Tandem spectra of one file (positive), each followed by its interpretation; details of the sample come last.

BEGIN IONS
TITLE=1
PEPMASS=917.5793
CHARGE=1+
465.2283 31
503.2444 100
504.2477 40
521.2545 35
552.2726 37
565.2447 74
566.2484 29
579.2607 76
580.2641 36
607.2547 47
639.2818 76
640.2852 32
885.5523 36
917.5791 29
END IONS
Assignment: Best ion formula, uncertain: C56H77N4O7+. Confidence 0.54. Elutes at 6.5 min.
Assigned peaks: 917.5791 C56H77N4O7+ (precursor); 885.5523 C55H73N4O6+ (CH4O lost); 639.2818 C36H39N4O7+; 607.2547 C35H35N4O6+; 579.2607 C34H35N4O5+; 565.2447 C33H33N4O5+
Chance of each structure for C56H76N4O7 [M+H]+: C=Cc1c(C)c2cc3nc(c4c5nc(cc6[nH]c(cc1[nH]2)c(C)c6CC)C(C)=C5C(=O)OC4(OC)C(=O)OC)C(CCC(=O)OCC=C(C)CCCC(C)CCCC(C)CCCC(C)C)C3C: 0.26; C=Cc1c2[nH]c(c1C)C=C1N=C(C(=C(O)C(=O)OC)C3=NC(=CC4=NC(=C2)C(C)=C4CC)C(C)=C3C(=O)OC)C(CCC(=O)OCC=C(C)CCCC(C)CCCC(C)CCCC(C)C)C1C: 0.04; not listed: 0.70

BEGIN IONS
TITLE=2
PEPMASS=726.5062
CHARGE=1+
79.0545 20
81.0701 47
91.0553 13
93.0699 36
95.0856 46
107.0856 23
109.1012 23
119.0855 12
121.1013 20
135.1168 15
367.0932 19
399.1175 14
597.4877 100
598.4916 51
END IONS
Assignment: [M+NH4]+ of C40H69O8P; a weak lead is CCC=CCC=CCC=CCCCCCCCC(=O)OC(COC(=O)CCCCCCCC=CCC=CCCCCC)COP(=O)(O)OC or something close to it. Confidence 0.64. Elutes at 6.4 min.
Assigned peaks: 367.0932 C17H20O7P+; 135.1168 C10H15+; 121.1013 C9H13+; 119.0855 C9H11+; 109.1012 C8H13+; 107.0856 C8H11+; 95.0856 C7H11+; 93.0699 C7H9+; 81.0701 C6H9+; 79.0545 C6H7+
Chance of each structure for C40H69O8P [M+NH4]+: CCC=CCC=CCC=CCCCCCCCC(=O)OC(COC(=O)CCCCCCCC=CCC=CCCCCC)COP(=O)(O)OC: 0.64; CCC=CCC=CCC=CCCCCCCCCCC(=O)OC(COC(=O)CCCCCCCC=CCC=CCCC)COP(=O)(O)OC: 0.04; not listed: 0.32

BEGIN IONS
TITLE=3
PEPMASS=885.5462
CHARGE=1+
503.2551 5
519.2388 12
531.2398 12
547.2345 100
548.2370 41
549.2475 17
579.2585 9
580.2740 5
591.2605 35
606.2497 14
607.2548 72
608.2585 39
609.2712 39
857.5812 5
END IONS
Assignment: Ion C55H73N4O6+, likely [M+H]+ of C55H72N4O6; structure open. Confidence 0.86. Elutes at 6.7 min.
Assigned peaks: 609.2712 C35H37N4O6+; 607.2548 C35H35N4O6+; 606.2497 C35H34N4O6+•; 591.2605 C35H35N4O5+; 579.2585 C34H35N4O5+; 549.2475 C33H33N4O4+; 547.2345 C33H31N4O4+; 531.2398 C33H31N4O3+; 519.2388 C32H31N4O3+
Chance of each structure for C55H72N4O6 [M+H]+: C=CC1=C(C)C2=NC1=CC1=NC(=C(CC)C1=CO)C=c1[nH]c3c(c1C)C(=O)C(C(=O)OC)C=3C1=NC(=C2)C(C)C1CCC(=O)OCC=C(C)CCCC(C)CCCC(C)CCCC(C)C: 0.30; C=CC1=C(C)C2=NC1=CC1=NC(=CC3=NC4=C(C5=NC(=C2)C(C)C5CCC(=O)OCC=C(C)CCCC(C)CCCC(C)CCCC(C)C)C(O)(C(=O)OC)C(=O)C4=C3C)C(CC)=C1C: 0.07; C=CC1=C2C=C3N=C(C=c4[nH]c5c(c4C)C(=O)C(C(=O)OC)C=5C4=NC(=CC(=N2)C1=CO)C(C)C4CCC(=O)OCC=C(C)CCCC(C)CCCC(C)CCCC(C)C)C(CC)=C3C: 0.04; not listed: 0.59

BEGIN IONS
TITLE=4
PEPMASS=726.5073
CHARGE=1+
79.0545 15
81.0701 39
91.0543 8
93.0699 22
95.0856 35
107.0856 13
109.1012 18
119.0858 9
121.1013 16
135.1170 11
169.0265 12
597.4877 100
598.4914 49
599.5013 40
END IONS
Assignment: [M+NH4]+ of C40H69O8P; a weak lead is CCC=CCC=CCC=CCCCCCCCC(=O)OC(COC(=O)CCCCCCCC=CCC=CCCCCC)COP(=O)(O)OC or something close to it. Likely class: Glycerophospholipids. Confidence 0.65. Elutes at 6.9 min.
Assigned peaks: 599.5013 C39H67O4+; 169.0265 C4H10O5P+; 135.1170 C10H15+; 121.1013 C9H13+; 119.0858 C9H11+; 109.1012 C8H13+; 107.0856 C8H11+; 95.0856 C7H11+; 93.0699 C7H9+; 91.0543 C7H7+; 81.0701 C6H9+; 79.0545 C6H7+
Chance of each structure for C40H69O8P [M+NH4]+: CCC=CCC=CCC=CCCCCCCCC(=O)OC(COC(=O)CCCCCCCC=CCC=CCCCCC)COP(=O)(O)OC: 0.65; CCC=CCC=CCC=CCCCCCCCCCC(=O)OC(COC(=O)CCCCCCCC=CCC=CCCC)COP(=O)(O)OC: 0.04; not listed: 0.31

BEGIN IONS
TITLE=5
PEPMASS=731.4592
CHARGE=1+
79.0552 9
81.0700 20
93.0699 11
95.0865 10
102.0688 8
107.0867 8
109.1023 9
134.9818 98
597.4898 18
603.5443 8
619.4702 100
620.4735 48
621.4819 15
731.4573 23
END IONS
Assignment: Fragments with one fitting formula: 95.0865 C7H11+, 93.0699 C7H9+, 81.0700 C6H9+, 79.0552 C6H7+. No confident formula. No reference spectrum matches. Elutes at 6.6 min.

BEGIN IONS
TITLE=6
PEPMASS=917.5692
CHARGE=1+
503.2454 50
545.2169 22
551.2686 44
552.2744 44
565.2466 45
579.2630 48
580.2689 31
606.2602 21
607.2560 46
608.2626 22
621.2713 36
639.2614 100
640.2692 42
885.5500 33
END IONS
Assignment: No confident formula. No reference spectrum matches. Elutes at 7.0 min.

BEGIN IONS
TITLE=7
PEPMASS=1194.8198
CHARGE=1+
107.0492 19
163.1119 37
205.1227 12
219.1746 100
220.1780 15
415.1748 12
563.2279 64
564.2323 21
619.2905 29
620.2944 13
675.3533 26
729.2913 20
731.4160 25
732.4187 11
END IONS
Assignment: Likely Antioxidant 1010, CC(C)(C)c1cc(CCC(=O)OCC(COC(=O)CCc2cc(C(C)(C)C)c(O)c(C(C)(C)C)c2)(COC(=O)CCc2cc(C(C)(C)C)c(O)c(C(C)(C)C)c2)COC(=O)CCc2cc(C(C)(C)C)c(O)c(C(C)(C)C)c2)cc(C(C)(C)C)c1O (C73H108O12, [M+NH4]+). Confidence 0.83. Elutes at 6.9 min.
Assigned peaks: 731.4160 C44H59O9+; 729.2913 C41H45O12+; 675.3533 C40H51O9+; 415.1748 C23H27O7+; 219.1746 C15H23O+; 205.1227 C13H17O2+; 163.1119 C11H15O+; 107.0492 C7H7O+ hydroxybenzyl
Chance of each structure for C73H108O12 [M+NH4]+: Antioxidant 1010, CC(C)(C)c1cc(CCC(=O)OCC(COC(=O)CCc2cc(C(C)(C)C)c(O)c(C(C)(C)C)c2)(COC(=O)CCc2cc(C(C)(C)C)c(O)c(C(C)(C)C)c2)COC(=O)CCc2cc(C(C)(C)C)c(O)c(C(C)(C)C)c2)cc(C(C)(C)C)c1O: 0.83; not listed: 0.17

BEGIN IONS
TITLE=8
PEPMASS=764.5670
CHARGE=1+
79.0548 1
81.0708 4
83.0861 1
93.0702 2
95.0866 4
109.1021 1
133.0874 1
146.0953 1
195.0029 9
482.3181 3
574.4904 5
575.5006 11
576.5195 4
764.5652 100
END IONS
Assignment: Ion C42H79NNaO9+, likely [M+Na]+ of C42H79NO9; structure open. This scan alone may not settle the call. Confidence 0.71. Elutes at 6.9 min.
Assigned peaks: 764.5652 C42H79NNaO9+ (precursor); 576.5195 C33H70NO6+; 109.1021 C8H13+; 93.0702 C7H9+; 83.0861 C6H11+; 81.0708 C6H9+; 79.0548 C6H7+

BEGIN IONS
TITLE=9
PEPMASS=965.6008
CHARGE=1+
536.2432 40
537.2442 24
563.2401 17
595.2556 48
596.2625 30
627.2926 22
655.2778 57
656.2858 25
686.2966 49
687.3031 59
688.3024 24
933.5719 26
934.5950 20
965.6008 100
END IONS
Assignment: Precursor loses CH4O to 933.5719. No confident formula. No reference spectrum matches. Elutes at 6.6 min.

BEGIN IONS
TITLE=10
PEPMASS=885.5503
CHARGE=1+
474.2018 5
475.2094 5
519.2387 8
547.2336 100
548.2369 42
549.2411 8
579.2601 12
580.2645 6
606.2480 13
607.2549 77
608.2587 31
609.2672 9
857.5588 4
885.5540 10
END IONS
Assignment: Ion C55H73N4O6+, likely [M+H]+ of C55H72N4O6; structure open. Likely class: Tetrapyrroles and derivatives. Confidence 0.89. Elutes at 6.7 min.
Assigned peaks: 885.5540 C55H73N4O6+ (precursor); 857.5588 C54H73N4O5+ (CO lost); 609.2672 C35H37N4O6+; 607.2549 C35H35N4O6+; 606.2480 C35H34N4O6+•; 579.2601 C34H35N4O5+; 547.2336 C33H31N4O4+; 519.2387 C32H31N4O3+; 475.2094 C29H31O6+; 474.2018 C27H28N3O5+
Chance of each structure for C55H72N4O6 [M+H]+: C=CC1=C(C)C2=NC1=CC1=NC(=C(CC)C1=CO)C=c1[nH]c3c(c1C)C(=O)C(C(=O)OC)C=3C1=NC(=C2)C(C)C1CCC(=O)OCC=C(C)CCCC(C)CCCC(C)CCCC(C)C: 0.30; C=CC1=C(C)C2=NC1=CC1=NC(=CC3=NC4=C(C5=NC(=C2)C(C)C5CCC(=O)OCC=C(C)CCCC(C)CCCC(C)CCCC(C)C)C(O)(C(=O)OC)C(=O)C4=C3C)C(CC)=C1C: 0.07; C=CC1=C2C=C3N=C(C=c4[nH]c5c(c4C)C(=O)C(C(=O)OC)C=5C4=NC(=CC(=N2)C1=CO)C(C)C4CCC(=O)OCC=C(C)CCCC(C)CCCC(C)CCCC(C)C)C(CC)=C3C: 0.04; not listed: 0.59

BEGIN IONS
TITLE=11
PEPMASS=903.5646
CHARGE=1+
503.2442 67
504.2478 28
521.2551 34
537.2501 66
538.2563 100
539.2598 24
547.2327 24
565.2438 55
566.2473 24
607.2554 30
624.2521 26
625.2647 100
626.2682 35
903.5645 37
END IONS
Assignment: Ion C55H75N4O7+, likely [M+H]+ of C55H74N4O7; structure open. Likely class: Tetrapyrroles and derivatives. This scan alone may not settle the call. Confidence 0.72. Elutes at 6.7 min.
Assigned peaks: 903.5645 C55H75N4O7+ (precursor); 625.2647 C35H37N4O7+; 607.2554 C35H35N4O6+; 565.2438 C33H33N4O5+; 547.2327 C33H31N4O4+; 537.2501 C32H33N4O4+
Chance of each structure for C55H74N4O7 [M+H]+: C=Cc1c(C)c2cc3nc(c4c5nc(cc6[nH]c(cc1[nH]2)c(C)c6CC)C(C)=C5C(=O)OC4(O)C(=O)OC)C(CCC(=O)OCC=C(C)CCCC(C)CCCC(C)CCCC(C)C)C3C: 0.09; CCC1=C(C)C2=NC1=CC1=C(C)C3=C(O)C(O)(C(=O)OC)C(=C4NC(=CC5=NC(=C2)C(C(C)=O)=C5C)C(C)C4CCC(=O)OCC=C(C)CCCC(C)CCCC(C)CCCC(C)C)C3=N1: 0.05; not listed: 0.86

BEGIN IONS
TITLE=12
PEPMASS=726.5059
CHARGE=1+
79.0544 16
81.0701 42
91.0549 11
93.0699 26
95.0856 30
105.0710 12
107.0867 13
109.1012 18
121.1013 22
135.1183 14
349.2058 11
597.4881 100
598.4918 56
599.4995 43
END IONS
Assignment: [M+NH4]+ of C40H69O8P; a weak lead is CCC=CCC=CCC=CCCCCCCCC(=O)OC(COC(=O)CCCCCCCC=CCC=CCCCCC)COP(=O)(O)OC or something close to it. Confidence 0.63. Elutes at 6.8 min.
Assigned peaks: 598.4918 C39H66O4+•; 121.1013 C9H13+; 109.1012 C8H13+; 95.0856 C7H11+; 93.0699 C7H9+; 91.0549 C7H7+; 81.0701 C6H9+; 79.0544 C6H7+
Chance of each structure for C40H69O8P [M+NH4]+: CCC=CCC=CCC=CCCCCCCCC(=O)OC(COC(=O)CCCCCCCC=CCC=CCCCCC)COP(=O)(O)OC: 0.63; CCC=CCC=CCC=CCCCCCCCCCC(=O)OC(COC(=O)CCCCCCCC=CCC=CCCC)COP(=O)(O)OC: 0.04; not listed: 0.33

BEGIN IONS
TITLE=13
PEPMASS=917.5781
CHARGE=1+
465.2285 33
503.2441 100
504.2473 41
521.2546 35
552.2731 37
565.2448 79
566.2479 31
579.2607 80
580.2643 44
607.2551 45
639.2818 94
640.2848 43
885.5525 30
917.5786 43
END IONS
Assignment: Best ion formula, uncertain: C56H77N4O7+. Confidence 0.54. Elutes at 6.4 min.
Assigned peaks: 917.5786 C56H77N4O7+ (precursor); 885.5525 C55H73N4O6+ (CH4O lost); 639.2818 C36H39N4O7+; 607.2551 C35H35N4O6+; 580.2643 C34H36N4O5+•; 579.2607 C34H35N4O5+; 565.2448 C33H33N4O5+
Chance of each structure for C56H76N4O7 [M+H]+: C=Cc1c(C)c2cc3nc(c4c5nc(cc6[nH]c(cc1[nH]2)c(C)c6CC)C(C)=C5C(=O)OC4(OC)C(=O)OC)C(CCC(=O)OCC=C(C)CCCC(C)CCCC(C)CCCC(C)C)C3C: 0.27; C=Cc1c2[nH]c(c1C)C=C1N=C(C(=C(O)C(=O)OC)C3=NC(=CC4=NC(=C2)C(C)=C4CC)C(C)=C3C(=O)OC)C(CCC(=O)OCC=C(C)CCCC(C)CCCC(C)CCCC(C)C)C1C: 0.04; not listed: 0.69

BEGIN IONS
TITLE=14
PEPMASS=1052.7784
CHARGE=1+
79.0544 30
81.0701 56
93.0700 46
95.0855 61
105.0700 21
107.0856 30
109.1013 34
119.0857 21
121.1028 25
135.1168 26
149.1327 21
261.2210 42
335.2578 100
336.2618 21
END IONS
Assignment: Fragments with one fitting formula: 149.1327 C11H17+, 135.1168 C10H15+, 119.0857 C9H11+, 109.1013 C8H13+, 107.0856 C8H11+, 105.0700 C8H9+, 95.0855 C7H11+, 93.0700 C7H9+, 81.0701 C6H9+, 79.0544 C6H7+. No confident formula. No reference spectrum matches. Elutes at 6.6 min.

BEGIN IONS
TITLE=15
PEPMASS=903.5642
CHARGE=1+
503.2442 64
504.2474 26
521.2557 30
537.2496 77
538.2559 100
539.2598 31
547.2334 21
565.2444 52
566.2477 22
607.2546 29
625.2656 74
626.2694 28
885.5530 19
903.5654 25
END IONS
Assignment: Best ion formula, uncertain: C55H75N4O7+. This scan alone may not settle the call. Confidence 0.73. Elutes at 7.0 min.
Assigned peaks: 903.5654 C55H75N4O7+ (precursor); 885.5530 C55H73N4O6+ (H2O lost); 625.2656 C35H37N4O7+; 607.2546 C35H35N4O6+; 565.2444 C33H33N4O5+; 547.2334 C33H31N4O4+; 537.2496 C32H33N4O4+
Chance of each structure for C55H74N4O7 [M+H]+: C=Cc1c(C)c2cc3nc(c4c5nc(cc6[nH]c(cc1[nH]2)c(C)c6CC)C(C)=C5C(=O)OC4(O)C(=O)OC)C(CCC(=O)OCC=C(C)CCCC(C)CCCC(C)CCCC(C)C)C3C: 0.07; CCC1=C(C)C2=NC1=CC1=C(C)C3=C(O)C(O)(C(=O)OC)C(=C4NC(=CC5=NC(=C2)C(C(C)=O)=C5C)C(C)C4CCC(=O)OCC=C(C)CCCC(C)CCCC(C)CCCC(C)C)C3=N1: 0.04; not listed: 0.89

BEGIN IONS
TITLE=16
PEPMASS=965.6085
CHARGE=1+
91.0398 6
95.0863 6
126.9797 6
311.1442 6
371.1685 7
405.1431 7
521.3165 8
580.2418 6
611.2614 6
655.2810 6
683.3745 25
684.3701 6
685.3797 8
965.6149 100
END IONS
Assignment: Tentatively the lipid PI 42:4 (C51H91O13P, [M+Na]+). Confidence 0.53. Elutes at 6.8 min.
Assigned peaks: 965.6149 C51H91NaO13P+ (precursor); 611.2614 C28H45NaO11P+; 580.2418 C27H42NaO10P+•; 405.1431 C19H27NaO6P+; 311.1442 C23H19O+; 95.0863 C7H11+; 91.0398 C3H7O3+

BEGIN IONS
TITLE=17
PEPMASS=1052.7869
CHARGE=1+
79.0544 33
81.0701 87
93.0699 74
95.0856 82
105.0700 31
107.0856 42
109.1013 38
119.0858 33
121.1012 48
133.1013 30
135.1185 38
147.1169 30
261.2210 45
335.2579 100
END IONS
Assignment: Fragments with one fitting formula: 147.1169 C11H15+, 133.1013 C10H13+, 121.1012 C9H13+, 119.0858 C9H11+, 109.1013 C8H13+, 107.0856 C8H11+, 105.0700 C8H9+, 95.0856 C7H11+, 93.0699 C7H9+, 81.0701 C6H9+, 79.0544 C6H7+. No confident formula. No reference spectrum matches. Elutes at 6.4 min.

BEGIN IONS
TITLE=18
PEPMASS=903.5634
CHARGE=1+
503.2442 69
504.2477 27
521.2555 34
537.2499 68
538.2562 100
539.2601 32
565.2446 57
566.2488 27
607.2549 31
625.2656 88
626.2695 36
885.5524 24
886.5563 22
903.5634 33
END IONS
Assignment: Ion C55H75N4O7+, likely [M+H]+ of C55H74N4O7; structure open. Likely class: Tetrapyrroles and derivatives. This scan alone may not settle the call. Confidence 0.72. Elutes at 6.8 min.
Assigned peaks: 903.5634 C55H75N4O7+ (precursor); 886.5563 C55H74N4O6+•; 885.5524 C55H73N4O6+ (H2O lost); 625.2656 C35H37N4O7+; 607.2549 C35H35N4O6+; 565.2446 C33H33N4O5+; 537.2499 C32H33N4O4+
Chance of each structure for C55H74N4O7 [M+H]+: C=Cc1c(C)c2cc3nc(c4c5nc(cc6[nH]c(cc1[nH]2)c(C)c6CC)C(C)=C5C(=O)OC4(O)C(=O)OC)C(CCC(=O)OCC=C(C)CCCC(C)CCCC(C)CCCC(C)C)C3C: 0.09; CCC1=C(C)C2=NC1=CC1=C(C)C3=C(O)C(O)(C(=O)OC)C(=C4NC(=CC5=NC(=C2)C(C(C)=O)=C5C)C(C)C4CCC(=O)OCC=C(C)CCCC(C)CCCC(C)CCCC(C)C)C3=N1: 0.05; not listed: 0.86

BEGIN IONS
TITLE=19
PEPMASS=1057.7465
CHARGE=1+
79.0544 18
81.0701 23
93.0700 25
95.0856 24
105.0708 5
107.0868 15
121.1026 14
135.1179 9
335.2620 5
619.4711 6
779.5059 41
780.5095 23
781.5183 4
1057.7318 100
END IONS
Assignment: Fragments with one fitting formula: 105.0708 C8H9+, 95.0856 C7H11+, 93.0700 C7H9+, 81.0701 C6H9+, 79.0544 C6H7+. No confident formula. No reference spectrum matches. Elutes at 6.4 min.

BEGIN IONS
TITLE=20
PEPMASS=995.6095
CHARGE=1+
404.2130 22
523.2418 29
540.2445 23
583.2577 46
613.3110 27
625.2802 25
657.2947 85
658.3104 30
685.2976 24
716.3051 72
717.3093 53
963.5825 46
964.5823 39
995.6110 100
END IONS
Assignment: Precursor loses CH4O to 963.5825. No confident formula. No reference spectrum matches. Elutes at 6.4 min.

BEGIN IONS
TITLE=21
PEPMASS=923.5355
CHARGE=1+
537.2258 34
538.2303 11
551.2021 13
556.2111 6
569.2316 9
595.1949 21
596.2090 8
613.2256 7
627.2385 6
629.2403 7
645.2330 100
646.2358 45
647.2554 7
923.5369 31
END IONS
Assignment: Best ion formula, uncertain: C55H72N4NaO7+. Another ion of the same compound would help confirm this. Confidence 0.61. Elutes at 6.5 min.
Assigned peaks: 923.5369 C55H72N4NaO7+ (precursor); 613.2256 C39H33O7+; 595.1949 C34H28N4NaO5+

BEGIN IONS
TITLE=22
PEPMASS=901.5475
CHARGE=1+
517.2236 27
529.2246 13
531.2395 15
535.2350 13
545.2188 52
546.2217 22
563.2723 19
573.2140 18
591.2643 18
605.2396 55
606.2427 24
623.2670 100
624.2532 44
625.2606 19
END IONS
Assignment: Ion C55H73N4O7+, likely [M+H]+ of C55H72N4O7; structure open. Likely class: Tetrapyrroles and derivatives. This scan alone may not settle the call. Confidence 0.83. Elutes at 6.5 min.
Assigned peaks: 605.2396 C35H33N4O6+; 591.2643 C37H37NO6+•; 573.2140 C34H29N4O5+; 563.2723 C32H39N2O7+; 545.2188 C33H29N4O4+; 535.2350 C32H31N4O4+
Chance of each structure for C55H72N4O7 [M+H]+: C=Cc1c(C)c2cc3nc(c4c5[nH]c(cc6nc(cc1[nH]2)C(C=O)=C6CC)c(C)c5C(=O)C4(O)C(=O)OC)C(CCC(=O)OCC=C(C)CCCC(C)CCCC(C)CCCC(C)C)C3C: 0.20; not listed: 0.80

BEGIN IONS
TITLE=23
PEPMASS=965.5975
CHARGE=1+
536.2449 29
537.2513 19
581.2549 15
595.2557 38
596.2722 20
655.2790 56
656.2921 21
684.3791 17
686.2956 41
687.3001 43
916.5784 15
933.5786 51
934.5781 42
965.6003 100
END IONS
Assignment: No confident formula. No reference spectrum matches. Elutes at 6.4 min.

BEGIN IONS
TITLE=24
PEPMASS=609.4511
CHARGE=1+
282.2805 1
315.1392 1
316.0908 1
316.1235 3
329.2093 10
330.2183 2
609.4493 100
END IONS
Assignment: Best ion formula, uncertain: C37H62NaO5+. Another ion of the same compound would help confirm this. Confidence 0.71. Elutes at 6.7 min.

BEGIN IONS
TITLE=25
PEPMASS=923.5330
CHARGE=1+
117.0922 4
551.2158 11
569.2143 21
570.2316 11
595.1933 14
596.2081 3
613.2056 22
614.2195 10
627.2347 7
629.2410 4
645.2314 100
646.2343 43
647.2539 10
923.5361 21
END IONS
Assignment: Ion C55H72N4NaO7+, likely [M+Na]+ of C55H72N4O7; structure open. Another ion of the same compound would help confirm this. Confidence 0.71. Elutes at 6.7 min.
Assigned peaks: 923.5361 C55H72N4NaO7+ (precursor); 647.2539 C37H35N4O7+; 614.2195 C38H32NO7+; 613.2056 C34H30N4NaO6+; 595.1933 C34H28N4NaO5+; 570.2316 C31H35N2NaO7+•; 569.2143 C33H30N4NaO4+

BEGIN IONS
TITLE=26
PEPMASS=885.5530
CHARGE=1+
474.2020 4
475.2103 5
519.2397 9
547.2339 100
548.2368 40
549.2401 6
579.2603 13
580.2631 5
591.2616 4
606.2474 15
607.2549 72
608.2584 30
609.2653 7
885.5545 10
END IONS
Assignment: Ion C55H73N4O6+, likely [M+H]+ of C55H72N4O6; structure open. Likely class: Tetrapyrroles and derivatives. Confidence 0.89. Elutes at 6.9 min.
Assigned peaks: 885.5545 C55H73N4O6+ (precursor); 607.2549 C35H35N4O6+; 606.2474 C35H34N4O6+•; 579.2603 C34H35N4O5+; 547.2339 C33H31N4O4+; 519.2397 C32H31N4O3+; 474.2020 C27H28N3O5+
Chance of each structure for C55H72N4O6 [M+H]+: C=CC1=C(C)C2=NC1=CC1=NC(=C(CC)C1=CO)C=c1[nH]c3c(c1C)C(=O)C(C(=O)OC)C=3C1=NC(=C2)C(C)C1CCC(=O)OCC=C(C)CCCC(C)CCCC(C)CCCC(C)C: 0.30; C=CC1=C(C)C2=NC1=CC1=NC(=CC3=NC4=C(C5=NC(=C2)C(C)C5CCC(=O)OCC=C(C)CCCC(C)CCCC(C)CCCC(C)C)C(O)(C(=O)OC)C(=O)C4=C3C)C(CC)=C1C: 0.07; C=CC1=C2C=C3N=C(C=c4[nH]c5c(c4C)C(=O)C(C(=O)OC)C=5C4=NC(=CC(=N2)C1=CO)C(C)C4CCC(=O)OCC=C(C)CCCC(C)CCCC(C)CCCC(C)C)C(CC)=C3C: 0.04; not listed: 0.59

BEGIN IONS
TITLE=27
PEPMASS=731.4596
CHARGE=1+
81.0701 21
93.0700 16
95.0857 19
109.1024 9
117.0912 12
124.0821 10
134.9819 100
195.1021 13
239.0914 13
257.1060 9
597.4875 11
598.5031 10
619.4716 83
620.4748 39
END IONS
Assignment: Ion C40H69NaO8P+, likely [M+Na]+ of C40H69O8P; structure open. Likely class: Glycerophospholipids. This scan alone may not settle the call. Confidence 0.81. Elutes at 6.5 min.
Assigned peaks: 239.0914 C12H15O5+; 195.1021 C11H15O3+; 134.9819 CH5NaO4P+; 117.0912 C6H13O2+; 95.0857 C7H11+; 93.0700 C7H9+; 81.0701 C6H9+
Chance of each structure for C40H69O8P [M+Na]+: CCC=CCC=CCC=CCCCCCCCC(=O)OC(COC(=O)CCCCCCCC=CCC=CCCCCC)COP(=O)(O)OC: 0.30; CCC=CCC=CCC=CCCCCCCCCCC(=O)OC(COC(=O)CCCCCCCC=CCC=CCCC)COP(=O)(O)OC: 0.09; CCC=CCC=CCC=CCC=CCCCCCCCCC(=O)OC(COC(=O)CCCCCCCC=CCCCC)COP(=O)(O)OC: 0.04; CCC=CCC=CCC=CCCCCCC(=O)OC(COC(=O)CCCCCCCCCC=CCC=CCCCCC)COP(=O)(O)OC: 0.04; not listed: 0.53

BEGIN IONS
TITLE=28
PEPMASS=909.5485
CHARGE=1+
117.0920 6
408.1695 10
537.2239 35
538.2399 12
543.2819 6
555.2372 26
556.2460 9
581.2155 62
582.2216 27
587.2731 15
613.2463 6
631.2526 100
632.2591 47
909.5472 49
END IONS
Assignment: Best ion formula, uncertain: C55H74N4NaO6+. Another ion of the same compound would help confirm this. Confidence 0.60. Elutes at 6.4 min.
Assigned peaks: 909.5472 C55H74N4NaO6+ (precursor); 587.2731 C37H40NaO5+; 581.2155 C34H30N4NaO4+; 538.2399 C37H32NO3+

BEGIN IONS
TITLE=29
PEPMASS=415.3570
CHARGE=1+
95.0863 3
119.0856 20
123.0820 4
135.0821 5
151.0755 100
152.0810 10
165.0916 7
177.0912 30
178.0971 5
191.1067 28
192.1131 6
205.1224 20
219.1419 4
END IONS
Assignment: Best ion formula, uncertain: C28H47O2+. Likely class: Prenol lipids. Confidence 0.87. Elutes at 6.5 min.
Assigned peaks: 205.1224 C13H17O2+; 191.1067 C12H15O2+; 177.0912 C11H13O2+; 165.0916 C10H13O2+; 151.0755 C9H11O2+; 119.0856 C9H11+
Chance of each structure for C28H46O2 [M+H]+: CC(C)=CCCC(C)CCCC(C)CCCC1(C)CCc2cc(O)c(C)c(C)c2O1: 0.28; CC(C)=CCCC(C)CCCC(C)CCCC1(C)CCc2c(C)c(O)cc(C)c2O1: 0.13; not listed: 0.59

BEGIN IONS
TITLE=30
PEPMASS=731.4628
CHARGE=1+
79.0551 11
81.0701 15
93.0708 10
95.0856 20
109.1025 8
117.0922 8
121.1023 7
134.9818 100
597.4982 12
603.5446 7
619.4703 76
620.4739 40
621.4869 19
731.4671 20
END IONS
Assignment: Fragments with one fitting formula: 95.0856 C7H11+, 93.0708 C7H9+, 81.0701 C6H9+, 79.0551 C6H7+. No confident formula. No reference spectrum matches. Elutes at 6.7 min.

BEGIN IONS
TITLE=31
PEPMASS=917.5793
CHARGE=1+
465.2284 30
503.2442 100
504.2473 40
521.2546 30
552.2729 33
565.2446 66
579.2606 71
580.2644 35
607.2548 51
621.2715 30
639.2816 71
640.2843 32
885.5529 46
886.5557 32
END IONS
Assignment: Best ion formula, uncertain: C56H77N4O7+. Confidence 0.54. Elutes at 6.6 min.
Assigned peaks: 886.5557 C55H74N4O6+•; 885.5529 C55H73N4O6+ (CH4O lost); 639.2816 C36H39N4O7+; 621.2715 C36H37N4O6+; 607.2548 C35H35N4O6+; 579.2606 C34H35N4O5+; 565.2446 C33H33N4O5+
Chance of each structure for C56H76N4O7 [M+H]+: C=Cc1c(C)c2cc3nc(c4c5nc(cc6[nH]c(cc1[nH]2)c(C)c6CC)C(C)=C5C(=O)OC4(OC)C(=O)OC)C(CCC(=O)OCC=C(C)CCCC(C)CCCC(C)CCCC(C)C)C3C: 0.26; C=Cc1c2[nH]c(c1C)C=C1N=C(C(=C(O)C(=O)OC)C3=NC(=CC4=NC(=C2)C(C)=C4CC)C(C)=C3C(=O)OC)C(CCC(=O)OCC=C(C)CCCC(C)CCCC(C)CCCC(C)C)C1C: 0.04; not listed: 0.70

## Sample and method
Organism: Zea mays with Bacillus subtilis
Mass spectrometer: Q-Exactive
Preparation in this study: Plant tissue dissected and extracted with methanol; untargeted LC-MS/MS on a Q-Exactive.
Material: corn plant tissue
Treatment: Bacillus subtilis inoculation
Extract: methanol
Dataset: Corn-Bacillus Interaction V
Keywords: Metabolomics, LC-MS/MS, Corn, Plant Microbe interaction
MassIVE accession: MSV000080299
